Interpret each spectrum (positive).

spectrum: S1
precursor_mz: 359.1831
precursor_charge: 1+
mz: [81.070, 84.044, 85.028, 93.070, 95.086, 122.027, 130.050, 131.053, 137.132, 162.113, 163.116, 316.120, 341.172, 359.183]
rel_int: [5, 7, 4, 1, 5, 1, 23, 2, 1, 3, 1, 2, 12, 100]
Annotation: Tentative composition C19H28NaO5+. A better scan would help confirm this. Elutes at 4.9 min.

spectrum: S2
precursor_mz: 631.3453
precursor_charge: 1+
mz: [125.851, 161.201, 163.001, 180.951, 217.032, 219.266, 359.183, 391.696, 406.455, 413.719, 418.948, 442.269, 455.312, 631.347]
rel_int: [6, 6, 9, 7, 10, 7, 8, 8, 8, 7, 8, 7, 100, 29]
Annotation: Tentative composition C33H52NaO10+. Elutes at 4.9 min.
Ranked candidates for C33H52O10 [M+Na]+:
CC1CCC2(OC1)OC1CC3C4CC(O)C5CC(OC(=O)C(O)C(O)C(O)C(O)C=O)CCC5(C)C4CCC3(C)C1C2C, p=0.13
something else, p=0.87
Assigned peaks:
631.347 = C33H52NaO10+ (precursor)
455.312 = C27H44NaO4+ (loss of C6H8O6)
359.183 = C19H28NaO5+
217.032 = C6H10NaO7+
163.001 = C6H4NaO4+

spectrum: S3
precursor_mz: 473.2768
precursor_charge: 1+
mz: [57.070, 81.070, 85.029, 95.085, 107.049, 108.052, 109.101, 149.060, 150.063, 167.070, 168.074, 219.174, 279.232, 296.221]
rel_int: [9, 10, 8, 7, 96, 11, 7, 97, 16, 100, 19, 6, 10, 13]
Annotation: Low-mass fragments fit 109.101 C8H13+, 107.049 C7H7O+, 95.085 C7H11+, 85.029 C4H5O2+, 81.070 C6H9+, 57.070 C4H9+. Elutes at 4.9 min.

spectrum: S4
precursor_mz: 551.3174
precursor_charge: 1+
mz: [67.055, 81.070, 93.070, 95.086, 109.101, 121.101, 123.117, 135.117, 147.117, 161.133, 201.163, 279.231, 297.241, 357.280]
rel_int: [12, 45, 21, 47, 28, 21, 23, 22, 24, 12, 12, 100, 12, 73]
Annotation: Candidate ion formulas, none certain: C25H47N2O11+ (97% of fragment height); C28H48NaO9+ (93% of fragment height). The first would be C25H43NO11 as [M+NH4]+. Under C25H47N2O11+: fragments: 357.280 C24H37O2+, 297.241 C18H33O3+, 279.231 C18H31O2+, 201.163 C15H21+, 161.133 C12H17+, 147.117 C11H15+, 135.117 C10H15+, 123.117 C9H15+, 121.101 C9H13+, 109.101 C8H13+, 95.086 C7H11+, 93.070 C7H9+, 81.070 C6H9+, 67.055 C5H7+. Elutes at 4.9 min.

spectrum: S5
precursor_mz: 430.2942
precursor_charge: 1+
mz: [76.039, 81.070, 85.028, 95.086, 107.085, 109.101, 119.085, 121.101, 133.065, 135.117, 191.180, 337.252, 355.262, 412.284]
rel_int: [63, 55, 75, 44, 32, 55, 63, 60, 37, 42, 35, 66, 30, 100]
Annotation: Likely glycohyocholic acid, CC(CCC(=O)NCC(=O)O)C1CCC2C3C(O)C(O)C4CC(O)CCC4(C)C3CCC12C (C26H43NO6, [M+H-2H2O]+). A better scan would help confirm this. Elutes at 4.9 min.
Ranked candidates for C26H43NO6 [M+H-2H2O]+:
glycohyocholic acid, CC(CCC(=O)NCC(=O)O)C1CCC2C3C(O)C(O)C4CC(O)CCC4(C)C3CCC12C, p=0.80
something else, p=0.20
Assigned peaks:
412.284 = C26H38NO3+ (loss of H2O)
355.262 = C24H35O2+ (loss of C2H5NO2)
337.252 = C24H33O+ (loss of C2H7NO3)
191.180 = C14H23+
135.117 = C10H15+
133.065 = C9H9O+
121.101 = C9H13+
119.085 = C9H11+
109.101 = C8H13+
107.085 = C8H11+
95.086 = C7H11+
85.028 = C4H5O2+
81.070 = C6H9+
76.039 = C2H6NO2+

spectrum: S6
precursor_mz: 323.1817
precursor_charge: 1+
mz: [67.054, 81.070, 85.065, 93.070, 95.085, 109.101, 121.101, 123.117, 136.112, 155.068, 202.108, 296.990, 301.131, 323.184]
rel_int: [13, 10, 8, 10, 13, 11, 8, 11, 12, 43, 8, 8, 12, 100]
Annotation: Low-mass fragments fit 123.117 C9H15+, 121.101 C9H13+, 109.101 C8H13+, 95.085 C7H11+, 93.070 C7H9+, 85.065 C5H9O+, 81.070 C6H9+, 67.054 C5H7+. Elutes at 4.9 min.

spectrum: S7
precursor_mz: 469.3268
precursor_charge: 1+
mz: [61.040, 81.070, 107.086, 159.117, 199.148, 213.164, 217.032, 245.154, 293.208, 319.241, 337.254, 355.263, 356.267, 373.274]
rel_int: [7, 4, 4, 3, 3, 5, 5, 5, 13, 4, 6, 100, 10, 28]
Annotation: Ion C25H45N2O6+, likely [M+NH4]+ of C25H41NO6; structure open. Elutes at 5.0 min.
Ranked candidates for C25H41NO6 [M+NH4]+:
CC(CCC(=O)O)C1CCC2C3C(O)CC4CC(OC(N)=O)CCC4(C)C3CC(O)C12C (in silico), p=0.22
something else, p=0.78
Assigned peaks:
373.274 = C24H37O3+ (loss of CH8N2O3)
355.263 = C24H35O2+ (loss of CH10N2O4)
337.254 = C24H33O+ (loss of CH12N2O5)
319.241 = C24H31+ (loss of CH14N2O6)
293.208 = C13H29N2O5+ (loss of C12H16O)
245.154 = C16H21O2+
213.164 = C16H21+
107.086 = C8H11+

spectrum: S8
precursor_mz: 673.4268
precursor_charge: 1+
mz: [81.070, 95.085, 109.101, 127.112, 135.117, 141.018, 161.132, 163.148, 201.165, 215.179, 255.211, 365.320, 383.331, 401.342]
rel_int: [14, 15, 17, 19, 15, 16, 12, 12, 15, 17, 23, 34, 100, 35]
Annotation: Candidate ion formulas, none certain: C34H61N2O11+ (100% of fragment height). Low-mass fragments fit 163.148 C12H19+, 161.132 C12H17+, 135.117 C10H15+, 127.112 C8H15O+, 109.101 C8H13+, 95.085 C7H11+, 81.070 C6H9+. Elutes at 5.0 min.

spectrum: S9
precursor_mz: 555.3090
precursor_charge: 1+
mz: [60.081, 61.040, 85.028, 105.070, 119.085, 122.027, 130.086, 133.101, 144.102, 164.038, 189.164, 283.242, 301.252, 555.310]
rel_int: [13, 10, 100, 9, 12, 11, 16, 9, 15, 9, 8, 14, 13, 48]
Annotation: Candidate ion formulas, none certain: C28H47N2O7S+ (100% of fragment height). Low-mass fragments fit 144.102 C7H14NO2+, 133.101 C10H13+, 130.086 C6H12NO2+, 119.085 C9H11+, 105.070 C8H9+, 85.028 C4H5O2+, 60.081 C3H10N+. Commonly read as 85.028 (the acylcarnitine marker), though other structures fit. Elutes at 5.0 min.

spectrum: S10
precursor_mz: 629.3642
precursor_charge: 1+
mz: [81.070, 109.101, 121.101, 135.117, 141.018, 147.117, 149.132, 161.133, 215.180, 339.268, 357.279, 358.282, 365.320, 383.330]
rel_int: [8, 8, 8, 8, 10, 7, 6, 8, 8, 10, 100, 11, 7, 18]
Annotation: Candidate ion formulas, none certain: C31H53N2O11+ (100% of fragment height). Low-mass fragments fit 161.133 C12H17+, 149.132 C11H17+, 147.117 C11H15+, 135.117 C10H15+, 121.101 C9H13+, 109.101 C8H13+, 81.070 C6H9+. Elutes at 5.0 min.

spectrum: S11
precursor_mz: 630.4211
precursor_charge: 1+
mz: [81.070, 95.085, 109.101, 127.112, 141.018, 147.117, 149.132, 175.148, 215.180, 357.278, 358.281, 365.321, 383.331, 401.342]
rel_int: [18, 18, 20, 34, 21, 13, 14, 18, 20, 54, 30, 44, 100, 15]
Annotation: Ion formula C33H60NO10+; adduct and structure open. This ion alone may not settle the call. Elutes at 5.0 min.

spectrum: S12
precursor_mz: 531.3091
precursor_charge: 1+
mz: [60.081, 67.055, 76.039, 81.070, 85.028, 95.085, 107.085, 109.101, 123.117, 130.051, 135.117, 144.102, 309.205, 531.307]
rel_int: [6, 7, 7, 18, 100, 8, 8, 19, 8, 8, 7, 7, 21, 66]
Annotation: Candidate ion formulas, none certain: C26H47N2O7S+ (96% of fragment height). Under C26H47N2O7S+: assigned ions: 309.205 C18H29O4+, 144.102 C7H14NO2+, 135.117 C10H15+, 130.051 C5H8NO3+, 123.117 C9H15+, 109.101 C8H13+, 107.085 C8H11+, 95.085 C7H11+, 85.028 C4H5O2+, 81.070 C6H9+, 76.039 C2H6NO2+, 67.055 C5H7+, 60.081 C3H10N+. Elutes at 5.0 min.

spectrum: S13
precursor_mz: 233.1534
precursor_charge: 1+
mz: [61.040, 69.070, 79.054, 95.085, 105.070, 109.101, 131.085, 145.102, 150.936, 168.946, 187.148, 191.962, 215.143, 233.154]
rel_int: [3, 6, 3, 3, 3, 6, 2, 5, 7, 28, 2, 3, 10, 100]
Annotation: Ion formula C15H21O2+; adduct and structure open. Elutes at 5.0 min.

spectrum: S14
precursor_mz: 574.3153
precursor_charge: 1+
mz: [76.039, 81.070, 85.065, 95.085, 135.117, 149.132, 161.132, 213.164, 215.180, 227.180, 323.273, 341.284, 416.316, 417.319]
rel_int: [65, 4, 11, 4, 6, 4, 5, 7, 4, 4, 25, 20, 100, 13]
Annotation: Candidate ion formulas, none certain: C35H44NO6+ (91% of fragment height); C27H48N3O8S+ (100% of fragment height); C28H49NO9P+ (97% of fragment height). Under C35H44NO6+: fragments: 341.284 C24H37O+, 323.273 C24H35+, 227.180 C17H23+, 213.164 C16H21+, 161.132 C12H17+, 149.132 C11H17+, 135.117 C10H15+, 85.065 C5H9O+, 81.070 C6H9+, 76.039 C2H6NO2+. Elutes at 5.1 min.

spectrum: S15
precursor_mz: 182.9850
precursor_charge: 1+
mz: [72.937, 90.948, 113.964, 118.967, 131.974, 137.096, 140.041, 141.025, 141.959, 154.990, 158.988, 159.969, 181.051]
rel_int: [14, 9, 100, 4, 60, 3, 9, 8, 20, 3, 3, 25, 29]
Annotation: Reads as inorganic or metal-containing ion. Elutes at 5.1 min.

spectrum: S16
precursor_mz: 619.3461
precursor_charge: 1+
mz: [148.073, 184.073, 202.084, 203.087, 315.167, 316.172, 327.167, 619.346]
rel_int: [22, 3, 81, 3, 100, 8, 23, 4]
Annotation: Likely Stercobilinogen, CCC1C(=O)NC(Cc2[nH]c(Cc3[nH]c(CC4NC(=O)C(C)C4CC)c(C)c3CCC(=O)O)c(CCC(=O)O)c2C)C1C (C33H48N4O6, [M+Na]+). Elutes at 5.1 min.
Ranked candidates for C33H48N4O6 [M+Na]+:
Stercobilinogen, CCC1C(=O)NC(Cc2[nH]c(Cc3[nH]c(CC4NC(=O)C(C)C4CC)c(C)c3CCC(=O)O)c(CCC(=O)O)c2C)C1C, p=0.77
something else, p=0.23
Assigned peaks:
619.346 = C33H48N4NaO6+ (precursor)
202.084 = C10H13NNaO2+
148.073 = C7H11NNaO+

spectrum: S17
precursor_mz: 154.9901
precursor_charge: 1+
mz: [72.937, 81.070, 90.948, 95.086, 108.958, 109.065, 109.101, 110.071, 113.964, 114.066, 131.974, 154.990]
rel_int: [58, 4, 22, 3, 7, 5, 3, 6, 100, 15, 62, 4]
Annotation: Reads as inorganic or metal-containing ion. Elutes at 5.1 min.

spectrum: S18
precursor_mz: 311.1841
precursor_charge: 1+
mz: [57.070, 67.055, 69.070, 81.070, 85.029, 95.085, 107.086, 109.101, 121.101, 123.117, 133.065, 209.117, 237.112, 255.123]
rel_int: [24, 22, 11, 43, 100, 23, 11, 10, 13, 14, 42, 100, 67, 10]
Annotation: Ion C17H27O5+, likely [M+H]+ of C17H26O5; structure open. A better scan would help confirm this. Elutes at 5.1 min.
Assigned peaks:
255.123 = C13H19O5+ (loss of C4H8)
237.112 = C13H17O4+ (loss of C4H10O)
209.117 = C12H17O3+ (loss of C5H10O2)
133.065 = C9H9O+ (loss of C8H18O4)
123.117 = C9H15+ (loss of C8H12O5)
121.101 = C9H13+ (loss of C8H14O5)
109.101 = C8H13+
107.086 = C8H11+
95.085 = C7H11+
85.029 = C4H5O2+
81.070 = C6H9+
69.070 = C5H9+
67.055 = C5H7+
57.070 = C4H9+

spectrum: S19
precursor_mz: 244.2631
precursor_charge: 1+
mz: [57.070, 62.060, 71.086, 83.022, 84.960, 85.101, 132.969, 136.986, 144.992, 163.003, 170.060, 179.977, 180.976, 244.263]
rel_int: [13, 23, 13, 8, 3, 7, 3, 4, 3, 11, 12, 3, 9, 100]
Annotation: Ion C15H34NO+, likely [M+H]+ of C15H33NO; structure open. Elutes at 5.1 min.

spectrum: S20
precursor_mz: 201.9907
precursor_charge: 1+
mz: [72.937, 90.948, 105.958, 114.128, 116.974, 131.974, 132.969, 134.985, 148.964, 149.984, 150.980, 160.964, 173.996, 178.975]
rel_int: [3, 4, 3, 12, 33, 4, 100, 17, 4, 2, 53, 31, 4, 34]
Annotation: Reads as inorganic or metal-containing ion. Elutes at 5.2 min.

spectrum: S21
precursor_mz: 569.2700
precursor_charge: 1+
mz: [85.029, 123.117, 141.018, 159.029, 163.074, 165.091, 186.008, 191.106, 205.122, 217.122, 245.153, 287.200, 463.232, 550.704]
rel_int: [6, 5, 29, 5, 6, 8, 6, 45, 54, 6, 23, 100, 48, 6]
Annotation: Candidate ion formulas, none certain: C27H41N2O11+ (79% of fragment height). Low-mass fragments fit 123.117 C9H15+, 85.029 C4H5O2+. Elutes at 5.2 min.

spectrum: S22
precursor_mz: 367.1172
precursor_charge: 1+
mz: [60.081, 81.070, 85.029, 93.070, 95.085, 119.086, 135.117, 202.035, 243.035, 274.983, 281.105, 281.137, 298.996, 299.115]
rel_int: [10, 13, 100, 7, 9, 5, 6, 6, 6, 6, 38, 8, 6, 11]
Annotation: Candidate ion formulas, none certain: C13H23N2O8S+ (77% of fragment height). Low-mass fragments fit 135.117 C10H15+, 119.086 C9H11+, 95.085 C7H11+, 93.070 C7H9+, 85.029 C4H5O2+, 81.070 C6H9+, 60.081 C3H10N+. Commonly read as 85.029 (the acylcarnitine marker), though other structures fit. Elutes at 5.2 min.

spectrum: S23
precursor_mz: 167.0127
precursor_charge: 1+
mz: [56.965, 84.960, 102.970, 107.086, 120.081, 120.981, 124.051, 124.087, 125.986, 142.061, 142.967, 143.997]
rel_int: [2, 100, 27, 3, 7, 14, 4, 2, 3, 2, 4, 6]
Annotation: Reads as inorganic or metal-containing ion. A better scan would help confirm this. Elutes at 5.2 min.

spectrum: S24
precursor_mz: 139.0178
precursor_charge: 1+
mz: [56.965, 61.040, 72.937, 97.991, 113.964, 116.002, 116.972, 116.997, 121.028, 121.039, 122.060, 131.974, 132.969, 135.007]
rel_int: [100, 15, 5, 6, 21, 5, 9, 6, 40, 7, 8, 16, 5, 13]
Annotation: Reads as inorganic or metal-containing ion. A better scan would help confirm this. Elutes at 5.2 min.

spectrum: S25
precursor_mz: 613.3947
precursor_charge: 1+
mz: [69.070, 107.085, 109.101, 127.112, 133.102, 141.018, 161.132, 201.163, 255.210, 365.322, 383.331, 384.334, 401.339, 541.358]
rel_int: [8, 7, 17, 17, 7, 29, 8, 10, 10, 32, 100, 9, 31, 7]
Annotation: Tentatively cholestane-3,7,12,25-tetrol-3-glucuronide, CC(CCCC(C)(C)O)C1CCC2C3C(O)CC4CC(OC5OC(C(=O)O)C(O)C(O)C5O)CCC4(C)C3CC(O)C12C or a related isomer (C33H56O10, [M+H]+). Likely class: Steroids and steroid derivatives. Elutes at 5.2 min.
Ranked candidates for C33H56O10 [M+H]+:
cholestane-3,7,12,25-tetrol-3-glucuronide, CC(CCCC(C)(C)O)C1CCC2C3C(O)CC4CC(OC5OC(C(=O)O)C(O)C(O)C5O)CCC4(C)C3CC(O)C12C, p=0.19
something else, p=0.81
Assigned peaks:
383.331 = C27H43O+
255.210 = C19H27+
201.163 = C15H21+
161.132 = C12H17+
141.018 = C6H5O4+
133.102 = C10H13+
127.112 = C8H15O+
109.101 = C8H13+
107.085 = C8H11+
69.070 = C5H9+

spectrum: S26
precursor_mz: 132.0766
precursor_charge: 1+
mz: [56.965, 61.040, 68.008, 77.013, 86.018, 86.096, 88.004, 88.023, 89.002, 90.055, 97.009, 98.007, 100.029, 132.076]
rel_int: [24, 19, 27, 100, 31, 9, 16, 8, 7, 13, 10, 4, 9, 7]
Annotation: Ion C4H10N3O2+, likely [M+H]+ of C4H9N3O2; structure open. Some main peaks are unassigned, so the spectrum may be mixed. Elutes at 5.2 min.

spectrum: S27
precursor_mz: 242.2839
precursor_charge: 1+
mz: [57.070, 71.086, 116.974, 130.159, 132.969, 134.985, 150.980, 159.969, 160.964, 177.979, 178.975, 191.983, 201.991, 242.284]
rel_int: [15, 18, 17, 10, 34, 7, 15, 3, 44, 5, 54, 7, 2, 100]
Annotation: Ion formula C16H36N+; adduct and structure open. Some main peaks are unassigned, so the spectrum may be mixed. Elutes at 5.3 min.

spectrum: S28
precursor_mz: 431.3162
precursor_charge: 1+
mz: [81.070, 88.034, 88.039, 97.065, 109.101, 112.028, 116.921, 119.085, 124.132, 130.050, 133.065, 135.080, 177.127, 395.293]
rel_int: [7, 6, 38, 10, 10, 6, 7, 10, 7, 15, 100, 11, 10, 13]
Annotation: Likely CC(CCCC(C)C1CCC2C3C(O)CC4=CC(=O)CCC4(C)C3CCC12C)C(=O)O (C27H42O4, [M+H]+). A better scan would help confirm this. Elutes at 5.3 min.
Ranked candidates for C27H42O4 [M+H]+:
CC(CCCC(C)C1CCC2C3C(O)CC4=CC(=O)CCC4(C)C3CCC12C)C(=O)O, p=0.81
something else, p=0.19
Assigned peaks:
395.293 = C27H39O2+ (loss of 2 H2O)
177.127 = C12H17O+
135.080 = C9H11O+
133.065 = C9H9O+
119.085 = C9H11+
109.101 = C8H13+
97.065 = C6H9O+
81.070 = C6H9+

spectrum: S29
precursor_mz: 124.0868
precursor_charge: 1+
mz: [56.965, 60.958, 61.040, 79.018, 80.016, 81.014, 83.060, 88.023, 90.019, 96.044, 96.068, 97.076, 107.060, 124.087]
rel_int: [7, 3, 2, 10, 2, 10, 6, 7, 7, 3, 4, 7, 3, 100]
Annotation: Ion formula C6H10N3+; adduct and structure open. Elutes at 5.3 min.

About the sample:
Organism: Homo sapiens
MS platform: Q Exactive
Study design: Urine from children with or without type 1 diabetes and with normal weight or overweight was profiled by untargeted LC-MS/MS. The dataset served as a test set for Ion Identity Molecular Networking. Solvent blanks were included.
Method: C18 RP-UHPLC, positive mode, Q Exactive
Material: urine
Project: IIN - Seed Urine Data
MassIVE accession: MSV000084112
